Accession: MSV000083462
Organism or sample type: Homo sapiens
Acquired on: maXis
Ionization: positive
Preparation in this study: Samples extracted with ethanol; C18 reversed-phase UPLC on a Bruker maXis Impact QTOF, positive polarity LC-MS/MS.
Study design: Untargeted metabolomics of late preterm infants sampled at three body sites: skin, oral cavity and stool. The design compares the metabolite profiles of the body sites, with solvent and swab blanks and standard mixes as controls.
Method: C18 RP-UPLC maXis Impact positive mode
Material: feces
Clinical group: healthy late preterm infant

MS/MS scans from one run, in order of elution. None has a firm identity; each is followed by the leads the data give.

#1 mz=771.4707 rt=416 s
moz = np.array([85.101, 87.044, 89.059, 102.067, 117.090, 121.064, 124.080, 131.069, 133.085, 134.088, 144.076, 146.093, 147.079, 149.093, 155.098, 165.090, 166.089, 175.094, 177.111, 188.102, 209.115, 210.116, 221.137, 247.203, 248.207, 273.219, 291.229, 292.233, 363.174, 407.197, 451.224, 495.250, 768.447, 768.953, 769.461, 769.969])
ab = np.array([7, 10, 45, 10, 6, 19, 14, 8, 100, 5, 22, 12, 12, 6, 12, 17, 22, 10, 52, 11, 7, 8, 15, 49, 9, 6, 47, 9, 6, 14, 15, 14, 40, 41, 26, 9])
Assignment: Low-mass fragments fit 89.059 C4H9O2+, 87.044 C4H7O2+, 85.101 C6H13+. Possible markers: 89.059 (polyethylene glycol unit).

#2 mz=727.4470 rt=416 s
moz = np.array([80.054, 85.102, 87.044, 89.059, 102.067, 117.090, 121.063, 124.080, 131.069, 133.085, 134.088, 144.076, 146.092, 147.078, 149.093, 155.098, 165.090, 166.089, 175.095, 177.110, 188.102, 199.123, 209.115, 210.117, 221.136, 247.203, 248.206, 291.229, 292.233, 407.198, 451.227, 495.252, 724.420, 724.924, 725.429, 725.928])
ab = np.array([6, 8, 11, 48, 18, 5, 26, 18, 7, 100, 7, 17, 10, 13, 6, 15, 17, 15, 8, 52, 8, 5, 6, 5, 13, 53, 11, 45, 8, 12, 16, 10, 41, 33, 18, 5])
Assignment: Low-mass fragments fit 89.059 C4H9O2+, 87.044 C4H7O2+, 85.102 C6H13+. Possible markers: 89.059 (polyethylene glycol unit).

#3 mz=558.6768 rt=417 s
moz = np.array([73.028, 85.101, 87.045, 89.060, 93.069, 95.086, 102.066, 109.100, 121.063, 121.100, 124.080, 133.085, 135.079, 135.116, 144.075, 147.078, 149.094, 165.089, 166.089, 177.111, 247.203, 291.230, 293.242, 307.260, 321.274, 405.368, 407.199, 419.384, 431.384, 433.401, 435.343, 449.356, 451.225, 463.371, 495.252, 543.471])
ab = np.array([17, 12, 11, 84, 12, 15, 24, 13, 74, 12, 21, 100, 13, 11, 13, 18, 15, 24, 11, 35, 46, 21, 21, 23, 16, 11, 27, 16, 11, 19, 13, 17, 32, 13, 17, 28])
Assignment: Low-mass fragments fit 89.060 C4H9O2+, 87.045 C4H7O2+, 85.101 C6H13+, 73.028 C3H5O2+. Possible markers: 89.060 (polyethylene glycol unit).

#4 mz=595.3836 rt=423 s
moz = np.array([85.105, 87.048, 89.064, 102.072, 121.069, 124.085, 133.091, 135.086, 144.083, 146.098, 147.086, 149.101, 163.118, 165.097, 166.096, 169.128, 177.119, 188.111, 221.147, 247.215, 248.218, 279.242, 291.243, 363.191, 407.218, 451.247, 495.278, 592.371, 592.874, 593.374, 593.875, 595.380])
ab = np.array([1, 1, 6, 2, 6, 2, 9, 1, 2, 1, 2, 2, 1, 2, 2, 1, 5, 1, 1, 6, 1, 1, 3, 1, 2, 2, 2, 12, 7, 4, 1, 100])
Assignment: Best ion formula, uncertain: C31H56NaO9+. A better scan would help confirm this.

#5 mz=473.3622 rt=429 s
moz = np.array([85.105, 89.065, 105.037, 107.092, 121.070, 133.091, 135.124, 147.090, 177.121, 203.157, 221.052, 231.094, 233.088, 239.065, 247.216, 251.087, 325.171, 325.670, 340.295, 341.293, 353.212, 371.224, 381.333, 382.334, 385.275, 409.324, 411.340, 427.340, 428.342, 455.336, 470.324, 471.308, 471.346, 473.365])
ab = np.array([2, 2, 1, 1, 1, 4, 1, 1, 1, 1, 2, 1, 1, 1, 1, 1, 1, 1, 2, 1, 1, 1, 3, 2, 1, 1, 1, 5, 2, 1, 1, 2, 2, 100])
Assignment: Best ion formula, uncertain: C30H49O4+. A better scan would help confirm this.

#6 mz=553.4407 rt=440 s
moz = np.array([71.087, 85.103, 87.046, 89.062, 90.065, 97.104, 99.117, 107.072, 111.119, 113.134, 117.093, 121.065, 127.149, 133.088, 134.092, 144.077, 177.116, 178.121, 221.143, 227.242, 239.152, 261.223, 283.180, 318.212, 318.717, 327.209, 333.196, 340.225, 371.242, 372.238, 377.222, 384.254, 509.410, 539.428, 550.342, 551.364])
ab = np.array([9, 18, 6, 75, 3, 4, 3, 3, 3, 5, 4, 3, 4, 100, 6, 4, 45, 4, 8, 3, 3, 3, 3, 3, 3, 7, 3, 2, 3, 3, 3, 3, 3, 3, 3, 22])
assignment = ["C5H11+", "C6H13+", "C4H7O2+", "", "", "", "", "", "", "C8H17+", "", "", "C9H19+", "", "", "", "", "", "", "", "", "", "", "", "", "", "", "", "", "", "", "", "", "", "", ""]
Assignment: Best ion formula, uncertain: C28H61N2O8+. This ion alone may not settle the call.

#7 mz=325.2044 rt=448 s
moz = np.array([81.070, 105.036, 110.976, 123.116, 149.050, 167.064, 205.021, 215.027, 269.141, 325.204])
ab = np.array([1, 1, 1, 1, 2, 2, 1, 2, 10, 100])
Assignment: Losses from the precursor: C4H8 to 269.141. Candidate ion formulas, none certain: C16H29N4OS+ 0.21.

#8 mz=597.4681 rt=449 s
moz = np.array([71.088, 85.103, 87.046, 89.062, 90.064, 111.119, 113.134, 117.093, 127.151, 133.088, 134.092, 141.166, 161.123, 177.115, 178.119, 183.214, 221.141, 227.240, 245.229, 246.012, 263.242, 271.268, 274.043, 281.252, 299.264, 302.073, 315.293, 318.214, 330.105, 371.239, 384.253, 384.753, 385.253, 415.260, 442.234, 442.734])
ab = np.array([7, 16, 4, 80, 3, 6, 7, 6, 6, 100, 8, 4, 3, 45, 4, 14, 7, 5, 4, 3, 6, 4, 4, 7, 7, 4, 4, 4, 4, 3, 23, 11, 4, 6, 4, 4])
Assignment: Low-mass fragments fit 113.134 C8H17+, 89.062 C4H9O2+, 85.103 C6H13+, 71.088 C5H11+. Possible markers: 89.062 (polyethylene glycol unit).

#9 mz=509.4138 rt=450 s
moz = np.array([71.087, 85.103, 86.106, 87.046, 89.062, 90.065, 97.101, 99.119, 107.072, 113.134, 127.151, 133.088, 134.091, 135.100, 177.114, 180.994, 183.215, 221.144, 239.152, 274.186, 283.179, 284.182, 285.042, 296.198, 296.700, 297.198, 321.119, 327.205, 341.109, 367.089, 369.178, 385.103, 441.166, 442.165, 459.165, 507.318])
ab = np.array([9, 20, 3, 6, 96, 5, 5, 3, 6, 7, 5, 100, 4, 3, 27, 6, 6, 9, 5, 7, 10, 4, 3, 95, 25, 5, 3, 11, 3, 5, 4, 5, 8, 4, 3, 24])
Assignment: Low-mass fragments fit 113.134 C8H17+, 97.101 C7H13+, 85.103 C6H13+, 71.087 C5H11+.

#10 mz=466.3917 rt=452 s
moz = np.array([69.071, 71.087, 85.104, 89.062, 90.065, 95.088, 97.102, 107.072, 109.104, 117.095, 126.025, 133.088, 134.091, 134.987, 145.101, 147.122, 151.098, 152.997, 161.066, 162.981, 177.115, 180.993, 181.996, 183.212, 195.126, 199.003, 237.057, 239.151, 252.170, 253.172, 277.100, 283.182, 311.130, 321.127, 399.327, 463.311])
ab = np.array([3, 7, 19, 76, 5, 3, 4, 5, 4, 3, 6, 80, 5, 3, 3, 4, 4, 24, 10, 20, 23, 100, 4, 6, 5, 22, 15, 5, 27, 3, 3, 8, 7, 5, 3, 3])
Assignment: Low-mass fragments fit 89.062 C4H9O2+, 71.087 C5H11+. Possible markers: 89.062 (polyethylene glycol unit).

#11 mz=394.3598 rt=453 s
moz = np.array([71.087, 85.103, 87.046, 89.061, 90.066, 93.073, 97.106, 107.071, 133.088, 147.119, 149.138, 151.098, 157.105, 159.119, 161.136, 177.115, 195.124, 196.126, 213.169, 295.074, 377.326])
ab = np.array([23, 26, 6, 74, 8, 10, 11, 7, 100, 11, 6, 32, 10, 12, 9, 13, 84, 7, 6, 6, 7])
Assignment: Low-mass fragments fit 89.061 C4H9O2+, 87.046 C4H7O2+, 71.087 C5H11+. Possible markers: 89.061 (polyethylene glycol unit).

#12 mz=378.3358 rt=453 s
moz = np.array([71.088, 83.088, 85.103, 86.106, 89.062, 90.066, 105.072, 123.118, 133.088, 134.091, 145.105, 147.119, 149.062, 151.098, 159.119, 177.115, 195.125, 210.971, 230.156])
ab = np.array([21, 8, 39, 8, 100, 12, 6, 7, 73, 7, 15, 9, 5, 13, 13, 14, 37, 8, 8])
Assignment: Low-mass fragments fit 123.118 C9H15+, 89.062 C4H9O2+, 85.103 C6H13+. Possible markers: 89.062 (polyethylene glycol unit).

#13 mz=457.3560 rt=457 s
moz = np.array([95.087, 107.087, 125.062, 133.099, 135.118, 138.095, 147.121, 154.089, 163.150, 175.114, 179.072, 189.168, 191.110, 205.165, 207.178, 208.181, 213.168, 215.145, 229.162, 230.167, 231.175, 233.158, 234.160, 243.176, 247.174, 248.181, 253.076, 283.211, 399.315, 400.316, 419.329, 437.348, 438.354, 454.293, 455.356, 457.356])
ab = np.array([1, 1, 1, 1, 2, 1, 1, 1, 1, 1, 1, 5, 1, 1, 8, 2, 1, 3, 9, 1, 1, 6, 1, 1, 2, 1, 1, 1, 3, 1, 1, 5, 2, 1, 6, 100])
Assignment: Losses from the precursor: HF to 437.348. Low-mass fragments fit 135.118 C10H15+, 107.087 C8H11+, 95.087 C7H11+.

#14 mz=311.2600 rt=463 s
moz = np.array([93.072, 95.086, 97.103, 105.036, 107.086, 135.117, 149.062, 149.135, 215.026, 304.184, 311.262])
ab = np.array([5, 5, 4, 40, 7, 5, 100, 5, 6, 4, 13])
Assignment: Low-mass fragments fit 95.086 C7H11+, 93.072 C7H9+.

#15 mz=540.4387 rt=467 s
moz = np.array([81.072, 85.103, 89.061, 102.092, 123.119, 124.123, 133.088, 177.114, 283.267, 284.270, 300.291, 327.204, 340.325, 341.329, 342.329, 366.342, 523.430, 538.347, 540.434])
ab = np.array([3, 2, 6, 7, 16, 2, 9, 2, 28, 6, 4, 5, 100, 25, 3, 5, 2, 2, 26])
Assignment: Low-mass fragments fit 123.119 C9H15+, 89.061 C4H9O2+.
